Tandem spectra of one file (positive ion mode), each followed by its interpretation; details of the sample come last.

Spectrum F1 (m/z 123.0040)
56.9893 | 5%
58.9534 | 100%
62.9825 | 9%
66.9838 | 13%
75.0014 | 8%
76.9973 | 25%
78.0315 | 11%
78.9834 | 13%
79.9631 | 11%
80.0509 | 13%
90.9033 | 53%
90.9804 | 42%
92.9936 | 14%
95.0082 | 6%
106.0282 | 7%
Likely inorganic or metal-containing ion. A better scan would help confirm this. (p = 0.75). Retention 207 s.

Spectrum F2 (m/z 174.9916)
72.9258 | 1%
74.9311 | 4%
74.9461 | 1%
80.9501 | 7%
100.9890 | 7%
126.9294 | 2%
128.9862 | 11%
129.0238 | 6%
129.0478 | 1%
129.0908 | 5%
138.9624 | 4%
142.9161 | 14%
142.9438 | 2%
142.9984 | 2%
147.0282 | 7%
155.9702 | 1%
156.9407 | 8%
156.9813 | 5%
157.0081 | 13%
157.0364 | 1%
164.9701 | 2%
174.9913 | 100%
Likely inorganic or metal-containing ion. A better scan would help confirm this. (p = 0.77). Retention 187 s.

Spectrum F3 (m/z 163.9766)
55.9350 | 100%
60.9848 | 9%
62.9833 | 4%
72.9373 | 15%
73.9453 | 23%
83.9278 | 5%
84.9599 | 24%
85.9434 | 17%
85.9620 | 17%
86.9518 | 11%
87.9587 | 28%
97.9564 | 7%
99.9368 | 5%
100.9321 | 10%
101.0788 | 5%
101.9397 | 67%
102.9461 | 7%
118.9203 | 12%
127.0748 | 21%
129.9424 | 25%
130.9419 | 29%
Likely inorganic or metal-containing ion. (p = 0.80). Retention 196 s.

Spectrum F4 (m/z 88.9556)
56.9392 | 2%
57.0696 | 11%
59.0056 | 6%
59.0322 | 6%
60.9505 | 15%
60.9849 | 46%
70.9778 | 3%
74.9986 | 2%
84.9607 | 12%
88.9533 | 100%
Likely inorganic or metal-containing ion. (p = 0.80). Retention 198 s.

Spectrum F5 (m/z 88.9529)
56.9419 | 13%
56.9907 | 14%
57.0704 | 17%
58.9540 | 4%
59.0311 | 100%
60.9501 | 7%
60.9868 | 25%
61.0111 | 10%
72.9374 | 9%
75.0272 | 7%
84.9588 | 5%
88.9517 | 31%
Likely inorganic or metal-containing ion. A better scan would help confirm this. (p = 0.70). Retention 194 s.

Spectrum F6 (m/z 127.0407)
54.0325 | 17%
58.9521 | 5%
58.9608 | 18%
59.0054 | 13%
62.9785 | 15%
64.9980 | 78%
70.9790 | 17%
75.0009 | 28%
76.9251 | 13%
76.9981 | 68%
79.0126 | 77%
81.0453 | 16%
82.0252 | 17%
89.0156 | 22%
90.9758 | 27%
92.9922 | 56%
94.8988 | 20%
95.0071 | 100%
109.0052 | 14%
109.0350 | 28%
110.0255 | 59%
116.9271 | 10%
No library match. Formula: undetermined. Precursor loses C4H8 to 70.9790. Retention 197 s.

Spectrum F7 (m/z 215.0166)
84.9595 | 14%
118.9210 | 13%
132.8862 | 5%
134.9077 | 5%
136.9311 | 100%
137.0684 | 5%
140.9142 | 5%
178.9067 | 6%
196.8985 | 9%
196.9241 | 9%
Likely inorganic or metal-containing ion. A better scan would help confirm this. (p = 0.75). Retention 187 s.

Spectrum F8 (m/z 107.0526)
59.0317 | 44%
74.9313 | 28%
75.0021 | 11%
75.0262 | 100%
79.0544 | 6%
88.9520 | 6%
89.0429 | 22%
Best ion formula, uncertain: C4H11OS+. (p = 0.51). Retention 190 s.
Peak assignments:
- 89.0429 C4H9S+ (H2O lost)
- 75.0262 C3H7S+ (CH4O lost)
Structure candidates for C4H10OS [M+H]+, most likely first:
- Methionol, CSCCCO: 35%
- none of these: 65%

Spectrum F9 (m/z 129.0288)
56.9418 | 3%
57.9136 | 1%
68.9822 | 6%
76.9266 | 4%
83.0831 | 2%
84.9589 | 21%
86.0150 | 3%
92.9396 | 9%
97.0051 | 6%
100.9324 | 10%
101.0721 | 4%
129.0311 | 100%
Likely inorganic or metal-containing ion. A better scan would help confirm this. (p = 0.72). Retention 207 s.

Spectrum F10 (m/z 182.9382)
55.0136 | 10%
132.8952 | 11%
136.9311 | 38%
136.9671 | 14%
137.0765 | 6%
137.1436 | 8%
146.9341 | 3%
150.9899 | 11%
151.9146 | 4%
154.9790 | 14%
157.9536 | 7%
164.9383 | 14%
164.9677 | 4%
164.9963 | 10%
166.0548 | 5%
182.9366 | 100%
Likely inorganic or metal-containing ion. A better scan would help confirm this. (p = 0.76). Retention 176 s.

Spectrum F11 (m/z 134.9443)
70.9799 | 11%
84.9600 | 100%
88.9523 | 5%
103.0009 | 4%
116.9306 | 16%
Likely inorganic or metal-containing ion. (p = 0.80). Retention 203 s.

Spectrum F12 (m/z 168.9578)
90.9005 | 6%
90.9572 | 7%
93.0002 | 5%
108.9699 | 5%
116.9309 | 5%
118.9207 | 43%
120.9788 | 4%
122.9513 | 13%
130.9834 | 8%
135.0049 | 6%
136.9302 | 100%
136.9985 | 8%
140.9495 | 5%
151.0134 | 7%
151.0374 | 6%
Likely inorganic or metal-containing ion. A better scan would help confirm this. (p = 0.78). Retention 192 s.

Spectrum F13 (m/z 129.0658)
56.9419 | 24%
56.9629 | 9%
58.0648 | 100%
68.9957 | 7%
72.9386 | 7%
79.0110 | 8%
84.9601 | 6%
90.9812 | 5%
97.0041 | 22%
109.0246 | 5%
C5H9N2O2+; most likely C5H8N2O2 as [M+H]+. No structure assigned. (p = 0.79). Retention 207 s.
Peak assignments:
- 58.0648 C3H8N+ (C2HNO2 lost)
Structure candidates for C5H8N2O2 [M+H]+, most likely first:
- 5,5-Dimethylhydantoin, CC1(C)NC(=O)NC1=O: 23%
- 4-ethyl-5-hydroxy-1,3-dihydroimidazol-2-one, CCc1[nH]c(=O)[nH]c1O: 7%
- none of these: 70%

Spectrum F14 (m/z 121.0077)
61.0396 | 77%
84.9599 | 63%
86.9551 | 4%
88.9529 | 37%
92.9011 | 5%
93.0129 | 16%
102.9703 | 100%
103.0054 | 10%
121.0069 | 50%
Likely inorganic or metal-containing ion. (p = 0.80). Retention 203 s.

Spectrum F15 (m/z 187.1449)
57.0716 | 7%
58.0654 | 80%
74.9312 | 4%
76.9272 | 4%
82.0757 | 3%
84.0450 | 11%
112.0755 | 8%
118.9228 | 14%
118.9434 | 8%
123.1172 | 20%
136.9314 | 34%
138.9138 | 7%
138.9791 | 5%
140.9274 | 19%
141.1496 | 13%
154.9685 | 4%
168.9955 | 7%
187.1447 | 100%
Best ion formula, uncertain: C9H19N2O2+. A better scan would help confirm this. Retention 190 s.

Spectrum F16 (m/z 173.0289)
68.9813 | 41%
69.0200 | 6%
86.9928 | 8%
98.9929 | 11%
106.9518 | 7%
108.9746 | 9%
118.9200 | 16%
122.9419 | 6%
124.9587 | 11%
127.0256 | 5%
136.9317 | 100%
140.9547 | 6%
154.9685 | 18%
Likely inorganic or metal-containing ion. (p = 0.80). Retention 183 s.

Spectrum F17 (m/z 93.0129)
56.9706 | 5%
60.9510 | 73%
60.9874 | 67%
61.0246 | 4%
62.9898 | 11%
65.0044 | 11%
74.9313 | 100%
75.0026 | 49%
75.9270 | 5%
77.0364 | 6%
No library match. Formula: undetermined. Precursor loses H2O to 75.0026, CH4O to 60.9874. Retention 181 s.

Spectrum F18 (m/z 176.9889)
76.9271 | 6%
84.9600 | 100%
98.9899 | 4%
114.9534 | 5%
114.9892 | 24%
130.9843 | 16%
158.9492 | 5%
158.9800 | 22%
Likely inorganic or metal-containing ion. (p = 0.80). Retention 189 s.

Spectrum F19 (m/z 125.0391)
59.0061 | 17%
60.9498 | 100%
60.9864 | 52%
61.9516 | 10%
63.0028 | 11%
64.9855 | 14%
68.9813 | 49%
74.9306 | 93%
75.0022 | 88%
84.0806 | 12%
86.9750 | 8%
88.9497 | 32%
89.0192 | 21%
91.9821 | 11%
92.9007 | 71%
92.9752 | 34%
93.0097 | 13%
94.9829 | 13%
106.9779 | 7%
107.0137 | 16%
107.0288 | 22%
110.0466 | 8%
Reads as aluminium adduct ion (AlC2H10O4+). A better scan would help confirm this. (p = 0.74). Retention 209 s.

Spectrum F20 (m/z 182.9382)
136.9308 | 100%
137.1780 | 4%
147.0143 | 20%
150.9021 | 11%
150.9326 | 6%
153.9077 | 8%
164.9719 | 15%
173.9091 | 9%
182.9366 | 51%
Best ion formula, uncertain: C5H2ClNaO2P+. A better scan would help confirm this. Retention 208 s.

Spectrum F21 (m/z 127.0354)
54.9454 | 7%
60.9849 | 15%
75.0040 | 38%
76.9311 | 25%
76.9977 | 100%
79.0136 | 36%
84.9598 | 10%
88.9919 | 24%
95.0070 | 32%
Reads as magnesium adduct ion (MgC3H7N2O2+). A better scan would help confirm this. (p = 0.63). Retention 182 s.

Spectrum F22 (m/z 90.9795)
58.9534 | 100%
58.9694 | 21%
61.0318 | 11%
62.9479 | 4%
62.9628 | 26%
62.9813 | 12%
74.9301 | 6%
Likely inorganic or metal-containing ion. (p = 0.80). Retention 192 s.

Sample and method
Species: Mus musculus
Instrument: 6545 Q-TOF LC/MS
Health: ARDS model
Extract: chloroform-methanol-water (1:3:1)
Latitude and longitude as deposited: 40.00 N, 83.02 W
Material: bronchoalveolar lavage fluid
Treatment: LPS ARDS plus IL4 engineered EVs
Dataset: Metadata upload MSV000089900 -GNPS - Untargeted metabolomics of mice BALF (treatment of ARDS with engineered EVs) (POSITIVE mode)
Tags: BALF, Mouse, ARDS, Extracellular vesicles
